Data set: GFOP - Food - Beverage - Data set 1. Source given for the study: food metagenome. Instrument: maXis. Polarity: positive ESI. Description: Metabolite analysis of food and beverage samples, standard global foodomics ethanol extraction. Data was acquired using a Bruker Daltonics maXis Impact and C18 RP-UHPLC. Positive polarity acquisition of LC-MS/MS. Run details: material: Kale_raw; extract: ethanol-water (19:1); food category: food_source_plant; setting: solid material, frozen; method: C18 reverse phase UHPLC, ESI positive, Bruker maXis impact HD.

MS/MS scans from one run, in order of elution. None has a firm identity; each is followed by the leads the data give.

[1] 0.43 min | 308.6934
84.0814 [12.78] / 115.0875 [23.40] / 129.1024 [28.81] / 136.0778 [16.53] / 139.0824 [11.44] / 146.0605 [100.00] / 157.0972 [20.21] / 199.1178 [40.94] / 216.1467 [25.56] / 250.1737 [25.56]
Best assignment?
Fragments with one fitting formula: 84.0814 C5H10N+. No formula scored well. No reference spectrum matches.

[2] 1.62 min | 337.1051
119.0492 [26.66] <C8H7O+> / 147.0444 [100.00] <C9H7O2+ (loss of C9H11NaO3)> / 148.0461 [3.37] / 337.1045 [15.65] <precursor>
Best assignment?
Likely Diethylene glycol dibenzoate, O=C(OCCOCCOC(=O)c1ccccc1)c1ccccc1 (C18H18O5, [M+Na]+). Another ion of the same compound would help confirm this.

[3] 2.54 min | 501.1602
145.0279 [21.14] <C9H5O2+> / 145.0493 [5.43] <C6H9O4+> / 177.0555 [100.00] <C10H9O3+> / 178.0589 [16.13] / 339.1068 [6.81] <C16H19O8+ (loss of C6H10O5)>
What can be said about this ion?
Likely formula C22H30O14 ([M+H-H2O]+, ion C22H29O13+).
Candidates for C22H30O14 [M+H-H2O]+, with the chance of each: 8% Sibiricose A5, COc1cc(C=CC(=O)OC2C(O)C(CO)OC2(CO)OC2OC(CO)C(O)C(O)C2O)ccc1O | 6% Arillatose B, COc1cc(C=CC(=O)OCC2OC(OC3(CO)OC(CO)C(O)C3O)C(O)C(O)C2O)ccc1O | 86% something else

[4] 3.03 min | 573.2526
183.1452 [5.51] / 211.1460 [12.81] / 247.0574 [7.40] <C11H12NaO5+> / 259.0789 [4.49] <C9H16NaO7+> / 343.1974 [9.78] <C14H31O9+> / 347.0961 [100.00] <C12H20NaO10+> / 348.0994 [15.61] / 393.1862 [3.50] / 571.1613 [39.06] / 573.2512 [74.22] <precursor>
Annotation?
Tentative composition C25H42NaO13+.

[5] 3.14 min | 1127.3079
127.0395 [3.83] / 193.0502 [100.00] <C10H9O4+> / 194.0536 [10.13] / 287.0560 [79.74] <C15H11O6+> / 288.0594 [11.46] / 337.0931 [29.25] <C16H17O8+> / 338.0959 [5.61] / 355.1032 [87.84] <C16H19O9+> / 356.1055 [13.51] / 449.1082 [5.73] <C21H21O11+>
Best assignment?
Composition C49H59O30+; not identified further. Class: Flavonoids. A better scan would help confirm this.

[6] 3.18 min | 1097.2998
127.0386 [5.31] <C6H7O3+> / 163.0396 [100.00] <C9H7O3+> / 164.0426 [9.23] / 287.0559 [84.08] <C15H11O6+> / 288.0592 [14.40] / 307.0820 [27.05] <C15H15O7+> / 308.0862 [4.68] / 325.0926 [81.59] <C15H17O8+> / 326.0962 [13.77] / 449.1086 [6.22] <C21H21O11+>
What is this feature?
[M+H]+ of C48H56O29; a weak lead is O=C(C=Cc1ccc(O)c(O)c1)OC1C(OC2C(Oc3c(-c4ccc(O)cc4)oc4cc(OC5OC(CO)C(OC6OC(CO)C(O)C(O)C6O)C(O)C5O)cc(O)c4c3=O)OC(CO)C(O)C2O)OC(CO)C(O)C1O or something close to it. Class: Flavonoids.

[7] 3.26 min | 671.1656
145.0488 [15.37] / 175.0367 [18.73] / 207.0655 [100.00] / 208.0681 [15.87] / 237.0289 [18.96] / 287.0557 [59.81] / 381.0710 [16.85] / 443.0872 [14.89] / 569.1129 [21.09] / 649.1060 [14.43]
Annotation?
No formula scored well. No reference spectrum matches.

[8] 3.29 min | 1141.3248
127.0390 [4.21] <C6H7O3+> / 207.0659 [100.00] <C11H11O4+> / 208.0691 [11.60] / 287.0555 [78.56] <C15H11O6+> / 288.0590 [11.65] / 351.1085 [37.04] <C17H19O8+> / 352.1112 [6.23] / 369.1189 [96.44] <C17H21O9+> / 370.1219 [18.66] / 449.1078 [6.60] <C21H21O11+>
Best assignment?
[M+H]+ of C50H60O30; a weak lead is COc1cc(C=CC(=O)OC2C(OC3C(Oc4c(-c5ccc(O)cc5)oc5cc(OC6OC(CO)C(OC7OC(CO)C(O)C(O)C7O)C(O)C6O)cc(O)c5c4=O)OC(CO)C(O)C3O)OC(CO)C(O)C2O)cc(OC)c1O or something close to it.

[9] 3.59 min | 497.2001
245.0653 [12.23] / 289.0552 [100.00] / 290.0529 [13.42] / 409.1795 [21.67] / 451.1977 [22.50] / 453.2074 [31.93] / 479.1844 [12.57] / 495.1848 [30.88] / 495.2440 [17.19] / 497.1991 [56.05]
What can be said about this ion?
Tentative composition C22H34NaO11+. A better scan would help confirm this.

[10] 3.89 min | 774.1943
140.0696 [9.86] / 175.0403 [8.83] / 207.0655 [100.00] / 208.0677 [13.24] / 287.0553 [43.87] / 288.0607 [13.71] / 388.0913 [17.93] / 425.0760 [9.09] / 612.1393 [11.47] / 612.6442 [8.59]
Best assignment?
Precursor loses C6H10O5 to 612.1393. No formula scored well. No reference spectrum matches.

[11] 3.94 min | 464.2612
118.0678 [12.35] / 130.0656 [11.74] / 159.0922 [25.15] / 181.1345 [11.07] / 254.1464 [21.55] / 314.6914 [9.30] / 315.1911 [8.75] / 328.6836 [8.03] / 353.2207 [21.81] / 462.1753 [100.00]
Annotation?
Fragments with one fitting formula: 159.0922 C10H11N2+, 130.0656 C9H8N+. No formula scored well. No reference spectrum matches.

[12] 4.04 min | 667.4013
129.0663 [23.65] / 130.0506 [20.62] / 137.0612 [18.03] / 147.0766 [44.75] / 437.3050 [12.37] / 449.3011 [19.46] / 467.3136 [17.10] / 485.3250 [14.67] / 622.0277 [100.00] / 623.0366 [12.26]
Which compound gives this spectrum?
Fragments with one fitting formula: 147.0766 C5H11N2O3+, 130.0506 C5H8NO3+, 129.0663 C5H9N2O2+. No formula scored well. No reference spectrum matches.

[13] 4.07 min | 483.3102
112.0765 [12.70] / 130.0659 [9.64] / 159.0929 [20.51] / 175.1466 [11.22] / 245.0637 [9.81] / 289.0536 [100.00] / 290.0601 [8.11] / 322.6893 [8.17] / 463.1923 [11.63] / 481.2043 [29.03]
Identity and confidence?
Fragments with one fitting formula: 130.0659 C9H8N+, 112.0765 C6H10NO+. No formula scored well. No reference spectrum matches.

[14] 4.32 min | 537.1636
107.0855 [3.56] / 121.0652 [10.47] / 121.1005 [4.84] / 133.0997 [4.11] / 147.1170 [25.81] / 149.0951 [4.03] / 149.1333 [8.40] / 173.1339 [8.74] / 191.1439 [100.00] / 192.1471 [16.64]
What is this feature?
Fragments with one fitting formula: 173.1339 C13H17+, 149.1333 C11H17+, 147.1170 C11H15+, 121.0652 C8H9O+. No formula scored well. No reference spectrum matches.

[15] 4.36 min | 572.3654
86.0971 [15.19] <C5H12N+> / 185.1655 [17.32] <C10H21N2O+> / 191.1435 [14.71] <C13H19O+> / 201.1231 [23.02] <C9H17N2O3+> / 213.1601 [14.49] <C11H21N2O2+> / 229.1191 [100.00] <C10H17N2O4+> / 230.1210 [15.95] / 245.1868 [18.31] <C12H25N2O3+> / 328.1879 [46.95] <C15H26N3O5+> / 329.1931 [13.85]
Which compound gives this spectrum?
Tentative composition C27H50N5O8+.
Candidates for C27H49N5O8 [M+H]+, with the chance of each: 9% CCC(C)C(N)C(=O)NC(C(=O)NC(CC(=O)O)C(=O)NC(C(=O)NC(C(=O)O)C(C)CC)C(C)CC)C(C)C | 4% CC(C)CC(N)C(=O)NC(C(=O)NC(CC(=O)O)C(=O)NC(CC(C)C)C(=O)NC(CC(C)C)C(=O)O)C(C)C | 87% something else

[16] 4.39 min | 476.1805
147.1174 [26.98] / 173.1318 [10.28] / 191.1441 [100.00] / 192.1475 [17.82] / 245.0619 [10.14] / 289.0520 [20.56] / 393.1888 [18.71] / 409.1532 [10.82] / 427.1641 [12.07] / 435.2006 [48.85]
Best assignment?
Fragments with one fitting formula: 147.1174 C11H15+. No formula scored well. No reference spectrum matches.

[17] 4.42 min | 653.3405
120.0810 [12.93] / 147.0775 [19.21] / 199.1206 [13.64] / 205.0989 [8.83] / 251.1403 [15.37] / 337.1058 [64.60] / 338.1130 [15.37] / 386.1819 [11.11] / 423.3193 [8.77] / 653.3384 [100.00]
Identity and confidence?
Fragments with one fitting formula: 120.0810 C8H10N+. No formula scored well. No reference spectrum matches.

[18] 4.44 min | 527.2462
207.0668 [15.37] <C11H11O4+> / 243.0522 [7.28] / 245.0613 [14.45] <C17H9O2+> / 279.1966 [12.98] <C17H27O3+> / 287.0382 [32.76] <C9H12NaO9+> / 289.0548 [100.00] / 290.0564 [11.24] / 441.2547 [7.33] / 483.2540 [12.22] / 527.2455 [60.74] <precursor>
Annotation?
Likely formula C24H40O11 ([M+Na]+, ion C24H40NaO11+).

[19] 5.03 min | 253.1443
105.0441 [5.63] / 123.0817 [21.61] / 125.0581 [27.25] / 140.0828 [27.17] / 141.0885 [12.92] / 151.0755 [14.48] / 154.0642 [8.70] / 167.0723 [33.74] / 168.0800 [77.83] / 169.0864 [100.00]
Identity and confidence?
Fragments with one fitting formula: 123.0817 C8H11O+. No formula scored well. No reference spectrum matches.

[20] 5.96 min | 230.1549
67.0558 [21.00] / 96.0452 [42.77] <C5H6NO+ (loss of C10H14)> / 110.0609 [17.36] <C6H8NO+ (loss of C9H12)> / 115.0538 [31.03] <C9H7+ (loss of C6H13NO)> / 116.0617 [27.93] <C9H8+•> / 128.0623 [94.43] <C10H8+•> / 129.0687 [30.27] / 152.1075 [100.00] <C9H14NO+ (loss of C6H6)> / 155.0609 [36.91] / 167.1315 [33.18]
Best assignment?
Probably FA 11:6 amide of isobutylamine, C15H19NO, as [M+H]+.

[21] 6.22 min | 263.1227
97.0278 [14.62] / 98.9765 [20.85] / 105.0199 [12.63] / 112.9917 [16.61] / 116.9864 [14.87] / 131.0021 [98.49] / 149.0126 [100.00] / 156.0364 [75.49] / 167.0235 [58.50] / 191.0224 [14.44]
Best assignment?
No formula scored well. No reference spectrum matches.

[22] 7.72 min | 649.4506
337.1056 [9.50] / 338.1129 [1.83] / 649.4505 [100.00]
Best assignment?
Tentative composition C32H66NaO11+. Another ion of the same compound would help confirm this.

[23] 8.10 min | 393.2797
93.0710 [33.52] <C7H9+> / 105.0707 [66.31] <C8H9+> / 119.0858 [87.79] <C9H11+> / 131.0849 [70.31] <C10H11+> / 133.1016 [56.98] <C10H13+> / 143.0866 [50.05] <C11H11+> / 145.1013 [100.00] <C11H13+> / 147.1168 [46.14] <C11H15+> / 157.1012 [62.70] <C12H13+> / 159.1155 [51.42]
Identity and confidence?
Likely formula C27H36O2 ([M+H]+, ion C27H37O2+).
Candidates for C27H36O2 [M+H]+, with the chance of each: 37% 3-hydroxy-10'-apo-alpha-carotenal, CC(C=CC=O)=CC=CC=C(C)C=CC=C(C)C=CC1C(C)=CC(O)CC1(C)C | 63% something else

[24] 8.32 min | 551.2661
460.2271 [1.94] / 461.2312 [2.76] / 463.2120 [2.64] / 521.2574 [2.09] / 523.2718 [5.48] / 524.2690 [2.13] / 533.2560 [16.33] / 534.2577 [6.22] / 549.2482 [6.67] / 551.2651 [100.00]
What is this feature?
Precursor loses H2O to 533.2560, CO to 523.2718, CH2O to 521.2574. No formula scored well. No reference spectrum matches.

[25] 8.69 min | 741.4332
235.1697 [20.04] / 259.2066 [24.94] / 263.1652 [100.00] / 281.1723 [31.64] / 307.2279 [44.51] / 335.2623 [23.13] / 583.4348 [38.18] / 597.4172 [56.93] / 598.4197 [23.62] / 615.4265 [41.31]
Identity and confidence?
No formula scored well. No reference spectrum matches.

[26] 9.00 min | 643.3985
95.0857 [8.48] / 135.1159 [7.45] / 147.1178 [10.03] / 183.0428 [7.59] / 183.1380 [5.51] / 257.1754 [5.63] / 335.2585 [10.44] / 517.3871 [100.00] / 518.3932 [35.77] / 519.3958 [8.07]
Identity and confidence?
Fragments with one fitting formula: 147.1178 C11H15+, 95.0857 C7H11+. No formula scored well. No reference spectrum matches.

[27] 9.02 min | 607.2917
447.2186 [0.92] / 460.2249 [1.27] <C27H30N3O4+ (loss of C9H9NO)> / 461.2315 [1.57] / 462.2393 [0.84] <C27H32N3O4+ (loss of C9H7NO)> / 519.2388 [0.78] <C32H31N4O3+ (loss of C4H8O2)> / 533.2548 [14.76] <C33H33N4O3+ (loss of C3H6O2)> / 534.2579 [6.08] / 535.2698 [10.68] <C33H35N4O3+ (loss of C3H4O2)> / 536.2737 [3.46] / 607.2916 [100.00] <precursor>
What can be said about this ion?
Tentative composition C36H39N4O5+. Another ion of the same compound would help confirm this.

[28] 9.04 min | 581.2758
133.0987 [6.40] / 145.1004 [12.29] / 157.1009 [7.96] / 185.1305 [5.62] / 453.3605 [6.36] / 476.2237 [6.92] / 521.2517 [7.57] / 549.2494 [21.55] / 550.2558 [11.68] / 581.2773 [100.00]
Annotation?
Tentative composition C34H37N4O5+. A better scan would help confirm this.

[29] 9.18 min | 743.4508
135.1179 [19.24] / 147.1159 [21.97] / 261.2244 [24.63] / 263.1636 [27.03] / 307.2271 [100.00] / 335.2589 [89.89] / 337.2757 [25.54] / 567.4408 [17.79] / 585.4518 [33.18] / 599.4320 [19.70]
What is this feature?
Fragments with one fitting formula: 135.1179 C10H15+. No formula scored well. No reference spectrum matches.

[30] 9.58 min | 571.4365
109.1025 [14.87] <C8H13+> / 121.1023 [16.63] <C9H13+> / 133.1012 [16.97] <C10H13+> / 135.1182 [15.17] <C10H15+> / 147.1176 [16.70] <C11H15+> / 159.1163 [14.87] <C12H15+> / 307.2321 [15.17] / 321.2448 [17.16] <C20H33O3+> / 553.4282 [14.56] <C36H57O4+ (loss of H2O)> / 571.4376 [100.00] <precursor>
What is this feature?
Tentative composition C36H59O5+.

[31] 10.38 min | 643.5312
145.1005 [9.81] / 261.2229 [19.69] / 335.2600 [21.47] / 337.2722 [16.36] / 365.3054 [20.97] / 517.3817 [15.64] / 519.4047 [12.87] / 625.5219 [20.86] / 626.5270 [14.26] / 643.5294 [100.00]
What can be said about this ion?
Tentative composition C41H71O5+. A better scan would help confirm this.

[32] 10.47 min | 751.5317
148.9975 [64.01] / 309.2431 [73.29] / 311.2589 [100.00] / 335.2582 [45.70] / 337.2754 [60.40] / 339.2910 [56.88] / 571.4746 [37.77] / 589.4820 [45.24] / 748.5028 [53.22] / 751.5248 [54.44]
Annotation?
Precursor loses C6H10O5 to 589.4820. No formula scored well. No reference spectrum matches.

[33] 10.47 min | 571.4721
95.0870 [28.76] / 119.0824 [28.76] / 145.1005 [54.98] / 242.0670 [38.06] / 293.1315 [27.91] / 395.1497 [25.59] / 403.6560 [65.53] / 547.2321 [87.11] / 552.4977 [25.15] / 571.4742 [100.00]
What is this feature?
No formula scored well. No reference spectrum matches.

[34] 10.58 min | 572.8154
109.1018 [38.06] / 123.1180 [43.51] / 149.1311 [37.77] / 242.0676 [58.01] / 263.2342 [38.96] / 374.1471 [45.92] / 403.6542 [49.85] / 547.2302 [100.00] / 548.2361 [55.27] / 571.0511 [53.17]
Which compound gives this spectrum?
Fragments with one fitting formula: 123.1180 C9H15+, 109.1018 C8H13+. No formula scored well. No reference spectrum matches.
